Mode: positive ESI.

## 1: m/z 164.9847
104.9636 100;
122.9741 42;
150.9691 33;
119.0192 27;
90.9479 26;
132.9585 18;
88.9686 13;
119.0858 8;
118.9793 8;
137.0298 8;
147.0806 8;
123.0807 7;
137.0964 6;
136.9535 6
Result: Reads as iron adduct ion (FeC3H9O4+). RT 667 s.

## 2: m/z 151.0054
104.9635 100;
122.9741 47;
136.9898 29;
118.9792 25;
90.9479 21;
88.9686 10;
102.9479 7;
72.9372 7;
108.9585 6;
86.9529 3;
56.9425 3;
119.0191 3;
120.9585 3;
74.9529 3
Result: Likely inorganic or metal-containing ion. RT 657 s.

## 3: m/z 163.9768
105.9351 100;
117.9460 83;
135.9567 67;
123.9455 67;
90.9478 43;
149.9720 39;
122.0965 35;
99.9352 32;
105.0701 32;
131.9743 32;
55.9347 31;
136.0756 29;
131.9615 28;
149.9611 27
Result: Likely inorganic or metal-containing ion. RT 667 s.

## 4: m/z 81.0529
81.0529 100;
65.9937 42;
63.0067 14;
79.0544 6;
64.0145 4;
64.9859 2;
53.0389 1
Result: Tentative composition C5H6N+. The selected precursor is its M+1 isotope peak. RT 667 s.

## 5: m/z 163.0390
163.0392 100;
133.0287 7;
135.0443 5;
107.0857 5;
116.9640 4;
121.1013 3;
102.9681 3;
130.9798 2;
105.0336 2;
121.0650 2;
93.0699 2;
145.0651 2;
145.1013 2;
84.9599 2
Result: Composition C9H7O3+; not identified further. RT 670 s.

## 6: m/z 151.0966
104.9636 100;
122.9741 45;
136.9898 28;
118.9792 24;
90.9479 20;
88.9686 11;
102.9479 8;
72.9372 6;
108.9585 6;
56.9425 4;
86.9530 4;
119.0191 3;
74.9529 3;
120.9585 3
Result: C6H15O4+; most likely C6H14O4 as [M+H]+. No structure assigned. Much of the strong signal is not assigned to this ion. RT 668 s.

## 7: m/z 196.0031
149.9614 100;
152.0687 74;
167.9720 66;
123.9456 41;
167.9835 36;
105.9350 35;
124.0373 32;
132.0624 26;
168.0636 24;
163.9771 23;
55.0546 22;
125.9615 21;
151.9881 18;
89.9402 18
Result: Reads as iron adduct ion (FeC4H12O5+). RT 666 s.

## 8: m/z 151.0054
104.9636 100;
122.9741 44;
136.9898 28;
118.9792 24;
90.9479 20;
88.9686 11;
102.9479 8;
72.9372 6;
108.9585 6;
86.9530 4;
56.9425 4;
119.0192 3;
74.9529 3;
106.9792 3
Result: Likely inorganic or metal-containing ion. RT 668 s.

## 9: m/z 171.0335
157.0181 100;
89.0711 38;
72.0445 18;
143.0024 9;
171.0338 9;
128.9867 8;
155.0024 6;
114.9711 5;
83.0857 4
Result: Reads as calcium adduct ion (CaC7H10NNa+). RT 665 s.

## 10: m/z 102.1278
102.1279 100 (precursor);
58.0654 68 (C3H8N+ (loss of C3H8));
74.0965 16 (C4H12N+ (loss of C2H4));
74.0602 13;
57.0701 6 (C4H9+ (loss of C2H7N));
84.0809 4;
74.0238 4;
56.0497 4;
72.0809 3 (C4H10N+ (loss of C2H6));
84.0446 3;
85.0285 2
Result: [M+H]+ of C6H15N; best candidate, uncertain: Triethylamine, CCN(CC)CC. Likely class: Organonitrogen compounds. RT 660 s.
Chance of each structure for C6H15N [M+H]+: Triethylamine, CCN(CC)CC: 54%; other: 46%

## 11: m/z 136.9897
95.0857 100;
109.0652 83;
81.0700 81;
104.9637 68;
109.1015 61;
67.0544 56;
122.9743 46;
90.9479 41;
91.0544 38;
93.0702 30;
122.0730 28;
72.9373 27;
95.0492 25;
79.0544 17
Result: Reads as iron adduct ion (FeC2H9O3+). RT 670 s.

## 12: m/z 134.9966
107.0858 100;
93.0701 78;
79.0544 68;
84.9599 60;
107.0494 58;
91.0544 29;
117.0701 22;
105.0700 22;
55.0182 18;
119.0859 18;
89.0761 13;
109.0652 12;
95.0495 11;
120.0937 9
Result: Low-mass fragments fit 55.0182 C3H3O+. RT 670 s.

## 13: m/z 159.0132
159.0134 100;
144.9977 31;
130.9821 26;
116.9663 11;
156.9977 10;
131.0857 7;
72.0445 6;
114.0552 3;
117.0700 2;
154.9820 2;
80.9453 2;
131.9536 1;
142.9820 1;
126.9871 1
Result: Losses from the precursor: C2H4 to 130.9821, C3H6 to 116.9663. RT 659 s.

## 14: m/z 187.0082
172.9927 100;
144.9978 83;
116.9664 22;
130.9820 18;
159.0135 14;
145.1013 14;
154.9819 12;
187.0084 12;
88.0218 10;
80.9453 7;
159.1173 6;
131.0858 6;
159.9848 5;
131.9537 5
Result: Losses from the precursor: CO to 159.0135, CH4O to 154.9819, C2H2O to 144.9978. RT 673 s.

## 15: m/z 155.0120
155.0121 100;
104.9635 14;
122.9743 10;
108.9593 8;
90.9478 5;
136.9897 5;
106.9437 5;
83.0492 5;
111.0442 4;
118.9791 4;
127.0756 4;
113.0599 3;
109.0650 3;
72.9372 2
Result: Reads as iron adduct ion (FeCH11N2O3+). RT 658 s.

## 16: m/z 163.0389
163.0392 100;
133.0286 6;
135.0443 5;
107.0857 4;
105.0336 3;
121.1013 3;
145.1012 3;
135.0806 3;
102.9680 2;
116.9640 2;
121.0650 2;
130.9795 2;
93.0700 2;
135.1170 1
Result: [M+H]+ of C9H6O3; a weak lead is 4-Methylphthalic anhydride, Cc1ccc2c(c1)C(=O)OC2=O or something close to it. RT 660 s.

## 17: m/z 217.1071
217.1062 100 (precursor);
155.0706 99 (C8H11O3+ (loss of C2H6O2));
111.0443 24 (C6H7O2+);
173.0812 23 (C8H13O4+ (loss of C2H4O));
129.0549 7 (C6H9O3+ (loss of C4H8O2));
83.0493 7 (C5H7O+);
83.0857 6 (C6H11+);
199.0970 5 (C10H15O4+ (loss of H2O));
85.0650 4 (C5H9O+);
55.0545 4 (C4H7+);
127.0757 4 (C7H11O2+ (loss of C3H6O3));
101.0600 4;
87.0442 3;
89.0235 3
Result: [M+H]+ of C10H16O5; a weak lead is Lactone G (AA-DEG), O=C1CCCCC(=O)OCCOCCO1 or something close to it. RT 668 s.
Chance of each structure for C10H16O5 [M+H]+: Lactone G (AA-DEG), O=C1CCCCC(=O)OCCOCCO1: 47%; other: 53%

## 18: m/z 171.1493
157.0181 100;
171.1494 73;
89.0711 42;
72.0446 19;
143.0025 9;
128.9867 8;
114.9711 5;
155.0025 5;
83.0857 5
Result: Tentative composition C9H19N2O+. RT 666 s.

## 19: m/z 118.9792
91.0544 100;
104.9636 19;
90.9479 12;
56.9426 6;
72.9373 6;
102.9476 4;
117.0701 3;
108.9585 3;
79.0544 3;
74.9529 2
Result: Losses from the precursor: C2H4 to 90.9479. RT 672 s.

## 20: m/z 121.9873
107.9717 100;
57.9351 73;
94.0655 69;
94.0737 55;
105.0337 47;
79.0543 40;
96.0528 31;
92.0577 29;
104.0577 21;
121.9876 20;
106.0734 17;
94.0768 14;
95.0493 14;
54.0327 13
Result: No confident match or formula. RT 664 s.

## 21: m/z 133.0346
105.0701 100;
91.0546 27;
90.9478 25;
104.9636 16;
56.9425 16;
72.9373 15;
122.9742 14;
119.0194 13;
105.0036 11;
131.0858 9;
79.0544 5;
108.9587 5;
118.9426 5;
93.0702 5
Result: Losses from the precursor: C2H4 to 105.0036. RT 673 s.

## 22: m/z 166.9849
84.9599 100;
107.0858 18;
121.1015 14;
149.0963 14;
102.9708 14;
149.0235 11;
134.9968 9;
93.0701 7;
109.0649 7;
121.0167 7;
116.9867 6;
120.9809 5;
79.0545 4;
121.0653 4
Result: Unknown. RT 671 s.

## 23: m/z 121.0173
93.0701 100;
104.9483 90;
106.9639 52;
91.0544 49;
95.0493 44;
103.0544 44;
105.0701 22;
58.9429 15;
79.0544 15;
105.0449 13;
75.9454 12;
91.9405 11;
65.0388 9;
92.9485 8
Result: Unknown. RT 669 s.

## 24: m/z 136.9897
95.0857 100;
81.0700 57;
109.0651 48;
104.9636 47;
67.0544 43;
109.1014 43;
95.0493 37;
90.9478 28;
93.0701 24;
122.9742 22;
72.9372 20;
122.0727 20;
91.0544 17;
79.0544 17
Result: Reads as iron adduct ion (FeC2H9O3+). RT 659 s.

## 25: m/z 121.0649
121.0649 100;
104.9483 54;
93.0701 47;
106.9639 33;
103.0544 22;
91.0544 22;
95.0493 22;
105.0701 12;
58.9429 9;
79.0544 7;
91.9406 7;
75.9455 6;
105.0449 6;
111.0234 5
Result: Composition C8H9O+; not identified further. RT 661 s.

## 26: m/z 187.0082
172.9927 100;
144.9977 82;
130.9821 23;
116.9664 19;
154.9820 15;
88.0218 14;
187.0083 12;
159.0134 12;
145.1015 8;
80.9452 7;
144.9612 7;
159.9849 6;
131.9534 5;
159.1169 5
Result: Losses from the precursor: CO to 159.0134, CH4O to 154.9820, C2H2O to 144.9977. RT 662 s.

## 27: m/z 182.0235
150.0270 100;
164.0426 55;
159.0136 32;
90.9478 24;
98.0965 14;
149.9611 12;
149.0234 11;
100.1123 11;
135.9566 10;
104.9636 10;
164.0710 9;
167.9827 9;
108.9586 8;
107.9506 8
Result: Reads as iron adduct ion (FeC4H14O4+). This scan alone may not settle the call. RT 657 s.

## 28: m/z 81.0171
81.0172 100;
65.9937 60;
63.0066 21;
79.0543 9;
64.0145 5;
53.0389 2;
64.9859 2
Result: Losses from the precursor: H2O to 63.0066. RT 669 s.

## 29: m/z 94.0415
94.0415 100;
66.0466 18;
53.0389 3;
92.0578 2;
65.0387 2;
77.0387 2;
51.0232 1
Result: Losses from the precursor: CO to 66.0466. Low-mass fragments fit 77.0387 C6H5+, 65.0387 C5H5+, 53.0389 C4H5+. RT 671 s.

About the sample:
Acquired on: Q Exactive HF
This injection: material: river surface water; method: LC-HRMS Q Exactive HF, positive mode; setting: river, Luxembourg monitoring; extract: solid-phase extraction (HLB disk), acetonitrile/water 10:90
Dataset: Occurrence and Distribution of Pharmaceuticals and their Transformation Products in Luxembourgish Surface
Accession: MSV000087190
